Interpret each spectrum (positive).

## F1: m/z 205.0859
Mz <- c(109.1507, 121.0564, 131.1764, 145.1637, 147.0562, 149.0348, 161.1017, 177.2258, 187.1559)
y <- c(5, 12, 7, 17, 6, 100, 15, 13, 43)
Best ion formula, uncertain: C12H13O3+. This scan alone may not settle the call. Much of the strong signal is not assigned to this ion. tR 21.4 min.

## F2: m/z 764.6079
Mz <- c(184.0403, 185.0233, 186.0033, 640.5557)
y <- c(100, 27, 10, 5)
A weak lead: PC 34:0, C42H84NO8P, [M+H]+. The selected precursor is its M+2 isotope peak. tR 21.8 min.

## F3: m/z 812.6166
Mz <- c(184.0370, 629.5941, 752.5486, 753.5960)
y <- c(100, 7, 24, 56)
ion <- c("C4H11NO5P+", NA, NA, NA)
Likely formula C46H86NO8P ([M+H]+, ion C46H87NO8P+). Class: Glycerophospholipids. tR 21.7 min.

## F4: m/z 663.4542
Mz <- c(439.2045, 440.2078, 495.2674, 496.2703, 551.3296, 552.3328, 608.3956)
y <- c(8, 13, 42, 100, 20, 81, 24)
Tentatively Tris(2,4-di-tert-butylphenyl)phosphate, CC(C)(C)c1ccc(OP(=O)(Oc2ccc(C(C)(C)C)cc2C(C)(C)C)Oc2ccc(C(C)(C)C)cc2C(C)(C)C)c(C(C)(C)C)c1 (C42H63O4P, [M+H]+). tR 20.9 min.

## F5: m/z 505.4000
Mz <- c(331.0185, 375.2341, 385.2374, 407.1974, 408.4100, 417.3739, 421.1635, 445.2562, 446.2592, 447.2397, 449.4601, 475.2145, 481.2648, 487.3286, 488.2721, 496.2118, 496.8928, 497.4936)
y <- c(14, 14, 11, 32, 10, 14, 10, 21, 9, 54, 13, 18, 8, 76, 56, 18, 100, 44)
Best ion formula, uncertain: C30H53N2O4+. This scan alone may not settle the call. Much of the strong signal is not assigned to this ion. tR 21.2 min.

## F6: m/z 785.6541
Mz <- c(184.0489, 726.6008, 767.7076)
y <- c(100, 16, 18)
Likely formula C45H89N2O6P ([M+H]+, ion C45H90N2O6P+). tR 21.9 min.

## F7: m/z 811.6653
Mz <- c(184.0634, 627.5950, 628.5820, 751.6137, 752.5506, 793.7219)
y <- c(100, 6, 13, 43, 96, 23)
ion <- c("C11H8N2O+•", NA, NA, "C44H84N2O5P+ (loss of C3H8O)", NA, NA)
Best ion formula, uncertain: C47H92N2O6P+. This scan alone may not settle the call. tR 22.0 min.

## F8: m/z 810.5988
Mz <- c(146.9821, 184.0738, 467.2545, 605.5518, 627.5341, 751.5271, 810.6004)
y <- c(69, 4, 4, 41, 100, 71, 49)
ion <- c("C2H5NaO4P+", NA, "C23H41NaO6P+", "C39H73O4+", NA, "C41H77NaO8P+ (loss of C3H9N)", "C44H86NNaO8P+ (precursor)")
Ion formula C44H86NNaO8P+; adduct and structure open. This scan alone may not settle the call. tR 22.0 min.

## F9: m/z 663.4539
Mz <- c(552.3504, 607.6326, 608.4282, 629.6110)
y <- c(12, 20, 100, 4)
Ion formula C42H64O4P+; adduct and structure open. This scan alone may not settle the call. tR 21.3 min.

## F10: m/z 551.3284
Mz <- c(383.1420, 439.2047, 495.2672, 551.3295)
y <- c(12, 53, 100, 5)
ion <- c("C22H24O4P+", "C26H32O4P+", "C30H40O4P+ (loss of C4H8)", "C34H48O4P+ (precursor)")
Likely formula C34H47O4P ([M+H]+, ion C34H48O4P+). tR 21.0 min.
Chance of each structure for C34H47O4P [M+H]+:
- bis(2,4-ditert-butylphenyl) phenyl phosphate, CC(C)(C)c1ccc(OP(=O)(Oc2ccccc2)Oc2ccc(C(C)(C)C)cc2C(C)(C)C)c(C(C)(C)C)c1 0.28
- CC(C)(C)c1ccc(OP(=O)(Oc2ccc(C(C)(C)C)cc2)Oc2ccc(C(C)(C)C)cc2C(C)(C)C)cc1 (in silico) 0.03
- not listed 0.69

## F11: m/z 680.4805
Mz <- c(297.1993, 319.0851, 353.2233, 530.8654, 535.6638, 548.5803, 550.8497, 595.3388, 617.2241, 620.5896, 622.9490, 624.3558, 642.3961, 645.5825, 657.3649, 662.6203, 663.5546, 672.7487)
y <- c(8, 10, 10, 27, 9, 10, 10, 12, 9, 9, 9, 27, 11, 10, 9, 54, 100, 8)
Best ion formula, uncertain: C42H67NO4P+. This ion alone may not settle the call. Much of the strong signal is not assigned to this ion. tR 21.0 min.

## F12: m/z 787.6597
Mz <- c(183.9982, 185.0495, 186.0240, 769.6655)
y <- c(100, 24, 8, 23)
Best ion formula, uncertain: C45H90N2O6P+. The selected precursor is its M+2 isotope peak. tR 22.1 min.

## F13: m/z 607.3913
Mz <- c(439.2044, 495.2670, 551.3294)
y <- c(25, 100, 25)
ion <- c("C26H32O4P+", "C30H40O4P+", "C34H48O4P+ (loss of C4H8)")
Likely formula C38H55O4P ([M+H]+, ion C38H56O4P+). Class: Organic phosphoric acids and derivatives. tR 21.0 min.
Chance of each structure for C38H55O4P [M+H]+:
- CC(C)(C)c1ccc(OP(=O)(Oc2ccc(C(C)(C)C)cc2C(C)(C)C)Oc2ccc(C(C)(C)C)cc2C(C)(C)C)cc1 (in silico) 0.16
- (2-tert-butylphenyl) bis(2,4-ditert-butylphenyl) phosphate, CC(C)(C)c1ccc(OP(=O)(Oc2ccccc2C(C)(C)C)Oc2ccc(C(C)(C)C)cc2C(C)(C)C)c(C(C)(C)C)c1 0.04
- not listed 0.80

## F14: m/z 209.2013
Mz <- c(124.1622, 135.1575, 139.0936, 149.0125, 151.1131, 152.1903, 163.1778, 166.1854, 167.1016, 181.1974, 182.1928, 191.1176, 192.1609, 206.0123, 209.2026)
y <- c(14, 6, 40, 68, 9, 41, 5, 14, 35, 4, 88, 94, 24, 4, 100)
Ion formula C13H25N2+; adduct and structure open. This scan alone may not settle the call. Much of the strong signal is not assigned to this ion. tR 21.9 min.

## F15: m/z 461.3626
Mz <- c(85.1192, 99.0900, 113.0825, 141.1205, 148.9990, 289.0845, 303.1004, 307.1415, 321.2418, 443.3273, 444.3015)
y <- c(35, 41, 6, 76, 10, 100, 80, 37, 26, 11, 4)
Ion formula C29H49O4+; adduct and structure open. This scan alone may not settle the call. Much of the strong signal is not assigned to this ion. tR 20.8 min.

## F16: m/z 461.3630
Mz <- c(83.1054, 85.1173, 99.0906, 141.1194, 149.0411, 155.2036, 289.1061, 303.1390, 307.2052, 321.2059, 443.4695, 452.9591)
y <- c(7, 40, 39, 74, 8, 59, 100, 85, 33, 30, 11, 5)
Ion formula C29H49O4+; adduct and structure open. This scan alone may not settle the call. Much of the strong signal is not assigned to this ion. tR 21.4 min.

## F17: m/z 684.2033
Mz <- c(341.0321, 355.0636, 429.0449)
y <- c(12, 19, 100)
Likely siloxane background ion. This scan alone may not settle the call. tR 21.6 min.

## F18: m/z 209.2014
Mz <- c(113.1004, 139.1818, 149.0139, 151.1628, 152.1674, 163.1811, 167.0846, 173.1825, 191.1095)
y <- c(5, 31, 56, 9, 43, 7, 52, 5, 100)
Ion formula C13H25N2+; adduct and structure open. This scan alone may not settle the call. Much of the strong signal is not assigned to this ion. tR 20.8 min.

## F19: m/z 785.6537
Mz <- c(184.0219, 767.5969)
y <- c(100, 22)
Best ion formula, uncertain: C45H90N2O6P+. Much of the strong signal is not assigned to this ion. tR 22.3 min.

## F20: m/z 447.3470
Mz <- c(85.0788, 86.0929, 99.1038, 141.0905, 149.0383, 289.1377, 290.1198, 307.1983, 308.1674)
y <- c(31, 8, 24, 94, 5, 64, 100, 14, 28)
Best ion formula, uncertain: C28H47O4+. Much of the strong signal is not assigned to this ion. tR 22.2 min.

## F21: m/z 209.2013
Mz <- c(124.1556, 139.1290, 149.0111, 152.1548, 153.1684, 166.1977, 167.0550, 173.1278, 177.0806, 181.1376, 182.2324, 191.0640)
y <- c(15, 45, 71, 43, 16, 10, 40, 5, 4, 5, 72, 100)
Ion formula C13H25N2+; adduct and structure open. This scan alone may not settle the call. Much of the strong signal is not assigned to this ion. tR 21.4 min.

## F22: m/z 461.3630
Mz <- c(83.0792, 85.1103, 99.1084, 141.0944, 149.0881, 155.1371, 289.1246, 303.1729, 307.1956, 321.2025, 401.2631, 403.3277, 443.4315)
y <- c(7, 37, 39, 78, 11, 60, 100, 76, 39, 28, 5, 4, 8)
Ion formula C29H49O4+; adduct and structure open. This scan alone may not settle the call. Much of the strong signal is not assigned to this ion. tR 22.2 min.

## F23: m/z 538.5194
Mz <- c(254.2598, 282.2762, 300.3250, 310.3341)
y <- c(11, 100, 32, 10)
Ion formula C34H68NO3+; adduct and structure open. Much of the strong signal is not assigned to this ion. tR 22.2 min.

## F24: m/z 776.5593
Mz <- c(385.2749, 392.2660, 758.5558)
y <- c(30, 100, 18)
Best ion formula, uncertain: C45H79NO7P+. tR 21.3 min.

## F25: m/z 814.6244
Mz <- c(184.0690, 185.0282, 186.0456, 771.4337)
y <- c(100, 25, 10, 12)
Best ion formula, uncertain: C46H87NO8P+. The selected precursor is its M+2 isotope peak. tR 21.2 min.

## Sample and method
Organism or sample type: Homo sapiens
Mass spectrometer: LTQ Velos ETD
Method: lipidomics LC-MS/MS positive mode
Material: cerebrospinal fluid
Clinical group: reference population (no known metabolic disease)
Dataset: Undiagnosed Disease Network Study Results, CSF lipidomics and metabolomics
